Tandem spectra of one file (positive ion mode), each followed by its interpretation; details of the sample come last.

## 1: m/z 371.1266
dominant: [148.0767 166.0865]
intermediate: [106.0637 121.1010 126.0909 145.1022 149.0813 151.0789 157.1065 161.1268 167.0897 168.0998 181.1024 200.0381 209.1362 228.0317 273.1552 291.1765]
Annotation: Low-mass fragments fit 145.1022 C11H13+, 121.1010 C9H13+. No confident formula. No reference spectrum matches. RT 122 s.

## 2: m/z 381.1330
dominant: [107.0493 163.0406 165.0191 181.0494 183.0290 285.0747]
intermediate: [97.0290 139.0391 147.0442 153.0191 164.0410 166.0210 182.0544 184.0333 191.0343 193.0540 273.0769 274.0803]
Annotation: Tentative composition C22H21O6+. RT 169 s.
Peak formulas, by exact mass: 97.0290: C5H5O2+ | 107.0493: C7H7O+ | 139.0391: C7H7O3+ | 147.0442: C9H7O2+ | 153.0191: C7H5O4+ | 165.0191: C8H5O4+ | 181.0494: C9H9O4+ | 183.0290: C8H7O5+ | 191.0343: C10H7O4+ | 273.0769: C15H13O5+ | 285.0747: C16H13O5+ (C6H8O lost)
Candidates for C22H20O6 [M+H]+, with the chance of each: 0.05 CC(C)=CCc1c(O)cc2c(c1O)C(=O)CC(c1cc3ccoc3cc1O)O2 | 0.04 CC(=O)c1c(O)c(Cc2ccccc2O)c(O)c(Cc2ccccc2O)c1O | 0.03 O=C(CO)c1cc(Cc2ccccc2O)c(O)c(Cc2ccccc2O)c1O | 0.88 something else

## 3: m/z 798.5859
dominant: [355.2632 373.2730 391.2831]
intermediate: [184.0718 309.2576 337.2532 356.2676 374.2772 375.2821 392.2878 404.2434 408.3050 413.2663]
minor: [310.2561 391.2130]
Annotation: Tentative composition C48H80NO8+. This ion alone may not settle the call. RT 181 s.
Peak formulas, by exact mass: 309.2576: C23H33+ | 337.2532: C24H33O+ | 355.2632: C24H35O2+ | 373.2730: C24H37O3+ | 391.2130: C22H31O6+ | 391.2831: C24H39O4+ | 404.2434: C23H34NO5+ | 413.2663: C26H37O4+

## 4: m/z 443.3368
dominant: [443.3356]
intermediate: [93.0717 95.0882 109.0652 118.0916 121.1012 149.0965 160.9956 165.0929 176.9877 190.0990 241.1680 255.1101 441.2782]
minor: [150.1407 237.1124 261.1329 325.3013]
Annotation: Low-mass fragments fit 149.0965 C10H13O+, 121.1012 C9H13+, 109.0652 C7H9O+. No confident formula. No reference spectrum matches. RT 295 s.

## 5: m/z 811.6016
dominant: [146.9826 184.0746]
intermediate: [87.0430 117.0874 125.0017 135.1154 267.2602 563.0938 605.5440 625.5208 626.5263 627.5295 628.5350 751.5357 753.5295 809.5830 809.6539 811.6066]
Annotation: Probably PC 38:4, C46H84NO8P, as [M+H]+. The selected precursor is its M+1 isotope peak. RT 414 s.

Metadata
Organism: Mus musculus
Mass spectrometer: impact
Sample: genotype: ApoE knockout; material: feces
Data set: ApoE-Knockout Mice Hypoxia Antibiotics
Repository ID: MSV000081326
